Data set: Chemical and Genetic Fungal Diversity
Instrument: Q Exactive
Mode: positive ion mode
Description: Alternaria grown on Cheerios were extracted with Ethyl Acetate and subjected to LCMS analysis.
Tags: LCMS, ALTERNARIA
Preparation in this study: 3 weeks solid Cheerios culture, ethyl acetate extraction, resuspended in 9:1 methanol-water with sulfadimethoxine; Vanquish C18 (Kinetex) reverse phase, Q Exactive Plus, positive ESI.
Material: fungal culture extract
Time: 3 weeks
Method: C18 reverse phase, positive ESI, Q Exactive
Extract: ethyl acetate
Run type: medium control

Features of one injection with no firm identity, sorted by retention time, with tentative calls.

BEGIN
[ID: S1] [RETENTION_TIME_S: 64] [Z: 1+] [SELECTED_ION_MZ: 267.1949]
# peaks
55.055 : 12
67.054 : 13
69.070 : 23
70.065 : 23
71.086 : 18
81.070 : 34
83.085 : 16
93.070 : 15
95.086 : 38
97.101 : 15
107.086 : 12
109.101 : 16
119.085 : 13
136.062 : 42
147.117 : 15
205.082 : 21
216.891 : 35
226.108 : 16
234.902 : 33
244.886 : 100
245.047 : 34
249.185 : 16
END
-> Neutral losses: H2O to 249.185. Fragments with one fitting formula: 147.117 C11H15+, 136.062 C5H6N5+, 119.085 C9H11+, 109.101 C8H13+, 107.086 C8H11+, 97.101 C7H13+, 95.086 C7H11+, 93.070 C7H9+, 83.085 C6H11+, 81.070 C6H9+, 71.086 C5H11+, 69.070 C5H9+, 67.054 C5H7+, 55.055 C4H7+. Commonly read as 136.062 (protonated adenine), though other structures fit.

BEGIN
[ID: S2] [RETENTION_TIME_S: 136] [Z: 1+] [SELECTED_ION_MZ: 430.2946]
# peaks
80.048 : 6
161.133 : 7 C12H17+
170.118 : 31 C9H16NO2+
182.117 : 10 C10H16NO2+
185.042 : 7
214.108 : 100 C10H16NO4+
215.112 : 6
216.123 : 9 C10H18NO4+
408.010 : 8
412.285 : 63 C26H38NO3+ (loss of H2O)
413.291 : 10
430.296 : 10 precursor
END
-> [M+H]+ of C26H39NO4; best candidate, uncertain: CCC(C)c1c(O)c(C(=O)C2C3C(C)CC(C)CC3C=CC2C2(C)OC2C)c(O)n1C. Estimated probability 0.56.
Candidates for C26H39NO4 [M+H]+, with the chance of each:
CCC(C)c1c(O)c(C(=O)C2C3C(C)CC(C)CC3C=CC2C2(C)OC2C)c(O)n1C 56%
CC(C)CC1C(=O)C(=C(O)C2C3C(C)CC(C)CC3C=CC2C2(C)OC2C)C(=O)N1C 9%
CC1=CC2CC(C)CC(C)C2C(C(=O)C2=C(O)C(C(C)C)N(C)C2=O)C1C1(C)OC1C 5%
Trichobotrysin A, CCC(C)C1C(=O)C(=C(O)C2C3C(C)CCCC3C=C(C)C2C2(C)OC2C)C(=O)N1C 4%
other 26%

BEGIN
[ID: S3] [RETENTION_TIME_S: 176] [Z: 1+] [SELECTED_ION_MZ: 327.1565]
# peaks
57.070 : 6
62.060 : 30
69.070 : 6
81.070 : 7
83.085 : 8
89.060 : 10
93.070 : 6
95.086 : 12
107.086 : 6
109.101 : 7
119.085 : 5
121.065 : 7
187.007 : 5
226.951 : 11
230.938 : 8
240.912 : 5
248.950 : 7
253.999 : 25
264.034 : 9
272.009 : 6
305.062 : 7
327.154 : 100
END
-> Fragments with one fitting formula: 121.065 C8H9O+, 119.085 C9H11+, 109.101 C8H13+, 107.086 C8H11+, 95.086 C7H11+, 93.070 C7H9+, 89.060 C4H9O2+, 83.085 C6H11+, 81.070 C6H9+, 69.070 C5H9+, 62.060 C2H8NO+, 57.070 C4H9+. Commonly read as 89.060 (polyethylene glycol unit), though other structures fit.

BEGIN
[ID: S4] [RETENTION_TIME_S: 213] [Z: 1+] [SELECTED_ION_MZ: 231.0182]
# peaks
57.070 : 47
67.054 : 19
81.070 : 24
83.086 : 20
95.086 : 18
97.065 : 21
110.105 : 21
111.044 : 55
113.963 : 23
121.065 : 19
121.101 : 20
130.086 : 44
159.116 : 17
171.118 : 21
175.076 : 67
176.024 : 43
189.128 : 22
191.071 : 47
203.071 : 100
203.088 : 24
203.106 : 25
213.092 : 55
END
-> Fragments with one fitting formula: 111.044 C6H7O2+, 67.054 C5H7+.

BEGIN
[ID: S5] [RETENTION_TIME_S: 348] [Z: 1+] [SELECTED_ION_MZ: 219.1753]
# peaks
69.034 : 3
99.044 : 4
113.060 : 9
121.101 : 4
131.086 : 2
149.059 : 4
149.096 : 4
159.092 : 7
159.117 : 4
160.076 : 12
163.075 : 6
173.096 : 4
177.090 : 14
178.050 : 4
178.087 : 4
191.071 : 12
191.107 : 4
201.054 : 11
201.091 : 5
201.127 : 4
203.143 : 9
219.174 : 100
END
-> Ion formula probably C15H23O+.

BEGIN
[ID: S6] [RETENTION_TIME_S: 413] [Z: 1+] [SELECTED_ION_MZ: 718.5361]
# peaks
57.070 : 11 C4H9+
67.054 : 6 C5H7+
69.070 : 7 C5H9+
71.086 : 9 C5H11+
81.070 : 12 C6H9+
83.085 : 10 C6H11+
85.101 : 7 C6H13+
95.086 : 13 C7H11+
97.101 : 6 C7H13+
109.101 : 8 C8H13+
123.117 : 3
282.279 : 31 C18H36NO+
283.282 : 7
306.279 : 24 C20H36NO+
307.283 : 27
308.295 : 100 C20H38NO+
309.297 : 9
313.274 : 23 C19H37O3+
314.276 : 11
339.289 : 7 C21H39O3+
577.517 : 21
578.523 : 3
END
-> Probably PE 34:1, C39H76NO8P, as [M+H]+. Estimated probability 0.89.

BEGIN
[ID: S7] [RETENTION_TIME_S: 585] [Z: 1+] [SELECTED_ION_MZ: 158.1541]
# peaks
57.070 : 5 C4H9+
58.065 : 7 C3H8N+
59.061 : 4
69.070 : 4 C5H9+ (loss of C4H11NO)
70.065 : 5 C4H8N+ (loss of C5H12O)
71.060 : 3
72.044 : 5 C3H6NO+ (loss of C6H14)
72.081 : 7 C4H10N+ (loss of C5H10O)
86.097 : 8 C5H12N+ (loss of C4H8O)
87.055 : 25
95.085 : 5 C7H11+ (loss of C2H9NO)
99.044 : 3
100.076 : 5 C5H10NO+ (loss of C4H10)
102.055 : 3
102.091 : 20 C5H12NO+ (loss of C4H8)
112.076 : 6
112.112 : 12 C7H14N+ (loss of C2H6O)
116.107 : 7 C6H14NO+ (loss of C3H6)
117.960 : 3
140.071 : 3
141.018 : 3
158.154 : 100 precursor
END
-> Likely formula C9H19NO ([M+H]+, ion C9H20NO+). Estimated probability 0.92.

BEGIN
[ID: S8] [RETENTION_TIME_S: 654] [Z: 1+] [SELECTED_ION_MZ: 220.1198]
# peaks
97.076 : 13 C5H9N2+
98.071 : 14 C4H8N3+
109.076 : 15 C6H9N2+
110.071 : 19 C5H8N3+
111.044 : 12
111.092 : 13 C6H11N2+
112.087 : 31 C5H10N3+
113.060 : 14
120.045 : 14 C7H6NO+
122.071 : 14 C6H8N3+ (loss of C4H6N2O)
136.087 : 23 C7H10N3+ (loss of C3H4N2O)
137.082 : 73 C6H9N4+ (loss of C4H5NO)
138.102 : 15 C7H12N3+ (loss of C3H2N2O)
151.098 : 12 C7H11N4+ (loss of C3H3NO)
161.082 : 21 C8H9N4+ (loss of C2H5NO)
162.102 : 16 C9H12N3+ (loss of CH2N2O)
177.114 : 20
178.108 : 42 C8H12N5+ (loss of C2H2O)
179.070 : 17
179.093 : 100 C8H11N4O+ (loss of C2H3N)
203.129 : 14
220.119 : 22 precursor
END
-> Ion formula probably C10H14N5O+. Estimated probability 0.69.

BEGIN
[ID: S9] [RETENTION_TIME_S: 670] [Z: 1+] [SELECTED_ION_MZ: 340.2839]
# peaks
55.055 : 12 C4H7+
57.070 : 12 C4H9+
60.045 : 24 C2H6NO+
67.054 : 5 C5H7+
69.070 : 27 C5H9+
71.086 : 6 C5H11+
81.070 : 23 C6H9+
83.086 : 24 C6H11+
95.086 : 19 C7H11+
97.101 : 20 C7H13+
107.086 : 5 C8H11+
109.101 : 13 C8H13+
121.101 : 5 C9H13+
142.159 : 5 C9H20N+
145.101 : 6 C11H13+
147.117 : 6 C11H15+
171.117 : 5 C13H15+
196.132 : 11
233.952 : 5
280.264 : 17 C18H34NO+ (loss of C2H4O2)
298.274 : 48 C18H36NO2+ (loss of C2H2O)
340.285 : 100 precursor
END
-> Likely formula C20H37NO3 ([M+H]+, ion C20H38NO3+). Estimated probability 0.76.

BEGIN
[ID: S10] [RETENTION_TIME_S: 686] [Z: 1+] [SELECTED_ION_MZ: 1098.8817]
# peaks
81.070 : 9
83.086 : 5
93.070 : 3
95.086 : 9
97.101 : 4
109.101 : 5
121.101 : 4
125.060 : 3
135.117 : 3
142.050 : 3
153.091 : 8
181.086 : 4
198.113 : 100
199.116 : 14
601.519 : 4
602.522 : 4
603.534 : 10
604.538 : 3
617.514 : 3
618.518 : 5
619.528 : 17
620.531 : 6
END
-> Fragments with one fitting formula: 109.101 C8H13+, 95.086 C7H11+, 83.086 C6H11+, 81.070 C6H9+.
